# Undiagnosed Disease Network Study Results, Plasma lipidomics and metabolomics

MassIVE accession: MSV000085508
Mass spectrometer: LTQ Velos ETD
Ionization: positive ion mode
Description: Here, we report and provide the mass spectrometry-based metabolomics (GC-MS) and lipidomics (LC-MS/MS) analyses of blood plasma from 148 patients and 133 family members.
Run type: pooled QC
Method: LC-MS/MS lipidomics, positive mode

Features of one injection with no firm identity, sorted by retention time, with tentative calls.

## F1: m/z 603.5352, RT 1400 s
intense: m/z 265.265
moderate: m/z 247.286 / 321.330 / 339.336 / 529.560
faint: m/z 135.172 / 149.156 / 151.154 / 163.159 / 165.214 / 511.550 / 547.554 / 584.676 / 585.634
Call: Tentative composition C39H71O4+.

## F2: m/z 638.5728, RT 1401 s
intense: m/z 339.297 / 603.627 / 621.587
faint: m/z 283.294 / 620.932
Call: Tentative composition C39H76NO5+. Some main peaks are unassigned, so the spectrum may be mixed.

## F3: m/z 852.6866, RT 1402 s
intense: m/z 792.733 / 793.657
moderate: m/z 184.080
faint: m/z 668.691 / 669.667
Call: Tentative composition C50H95NO7P+. This scan alone may not settle the call. Some main peaks are unassigned, so the spectrum may be mixed.

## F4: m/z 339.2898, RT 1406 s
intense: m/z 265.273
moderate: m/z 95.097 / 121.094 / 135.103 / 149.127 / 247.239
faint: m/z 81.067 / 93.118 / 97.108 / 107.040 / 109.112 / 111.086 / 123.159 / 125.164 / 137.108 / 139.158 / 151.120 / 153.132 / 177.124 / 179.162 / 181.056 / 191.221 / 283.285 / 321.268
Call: Composition C21H39O3+; not identified further. This scan alone may not settle the call.

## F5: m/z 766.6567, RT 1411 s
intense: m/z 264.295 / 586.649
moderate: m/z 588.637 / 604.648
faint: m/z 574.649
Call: Composition C46H88NO7+; not identified further. This scan alone may not settle the call.

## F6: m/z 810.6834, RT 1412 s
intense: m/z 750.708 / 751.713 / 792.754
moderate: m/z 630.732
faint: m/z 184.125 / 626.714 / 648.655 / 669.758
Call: Tentative composition C48H92NO8+. This scan alone may not settle the call. Some main peaks are unassigned, so the spectrum may be mixed.

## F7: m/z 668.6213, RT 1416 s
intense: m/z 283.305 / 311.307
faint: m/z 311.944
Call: Composition C41H82NO5+; not identified further. This scan alone may not settle the call. Some main peaks are unassigned, so the spectrum may be mixed.

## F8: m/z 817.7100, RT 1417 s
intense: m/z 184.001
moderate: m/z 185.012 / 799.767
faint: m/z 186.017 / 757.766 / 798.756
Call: Tentatively the lipid SM 42:1;O2 (C47H95N2O6P, [M+H]+). What was isolated is the M+2 isotope of that ion.

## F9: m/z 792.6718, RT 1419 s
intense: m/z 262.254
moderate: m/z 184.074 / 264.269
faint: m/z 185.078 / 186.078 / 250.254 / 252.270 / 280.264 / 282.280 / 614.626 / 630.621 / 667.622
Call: Tentatively the lipid HexCer 42:2;O2 (C48H91NO8, [M+H-H2O]+).
Annotated peaks: 667.622 C42H83O5+ | 614.626 C42H80NO+ | 282.280 C18H36NO+ | 280.264 C18H34NO+ | 264.269 C18H34N+ | 262.254 C18H32N+ | 252.270 C17H34N+ | 250.254 C17H32N+ | 184.074 C9H12O4+•

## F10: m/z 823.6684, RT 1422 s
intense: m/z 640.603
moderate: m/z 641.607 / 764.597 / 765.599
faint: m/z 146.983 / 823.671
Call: C46H93N2NaO6P+; most likely C46H93N2O6P as [M+Na]+. No structure assigned. Class: Sphingolipids.
Annotated peaks: 823.671 C46H93N2NaO6P+ (precursor) | 764.597 C43H84NNaO6P+ (loss of C3H9N) | 146.983 C2H5NaO4P+

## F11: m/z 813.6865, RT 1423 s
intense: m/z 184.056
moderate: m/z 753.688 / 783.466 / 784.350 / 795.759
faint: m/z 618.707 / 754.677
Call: Tentative composition C47H94N2O6P+. This scan alone may not settle the call. Some main peaks are unassigned, so the spectrum may be mixed.

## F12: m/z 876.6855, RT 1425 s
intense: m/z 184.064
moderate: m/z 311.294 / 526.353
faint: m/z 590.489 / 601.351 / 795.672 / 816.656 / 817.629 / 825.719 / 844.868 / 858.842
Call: Tentative composition C52H95NO7P+. This scan alone may not settle the call.

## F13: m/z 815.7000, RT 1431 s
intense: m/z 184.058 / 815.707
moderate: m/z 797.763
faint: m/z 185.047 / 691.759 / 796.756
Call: Composition C47H96N2O6P+; not identified further. This scan alone may not settle the call. Some main peaks are unassigned, so the spectrum may be mixed.

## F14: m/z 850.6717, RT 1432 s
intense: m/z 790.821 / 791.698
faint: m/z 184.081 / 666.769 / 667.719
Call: Composition C50H93NO7P+; not identified further. This scan alone may not settle the call.

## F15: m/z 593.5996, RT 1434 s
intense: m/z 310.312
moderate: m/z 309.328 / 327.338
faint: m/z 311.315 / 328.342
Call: [M+H]+ of C38H76N2O2; probably CCCCCCCCCCCCCCCCCC(=O)NCCNC(=O)CCCCCCCCCCCCCCCCC or a near isomer. Class: Fatty Acyls.
Structure candidates for C38H76N2O2 [M+H]+, most likely first: CCCCCCCCCCCCCCCCCC(=O)NCCNC(=O)CCCCCCCCCCCCCCCCC, p=0.75 | something else, p=0.25
Annotated peaks: 327.338 C20H43N2O+ | 310.312 C20H40NO+ | 309.328 C20H41N2+

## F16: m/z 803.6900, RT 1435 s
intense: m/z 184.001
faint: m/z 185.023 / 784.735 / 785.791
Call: Tentative composition C46H94N2O6P+. What was isolated is the M+2 isotope of that ion.
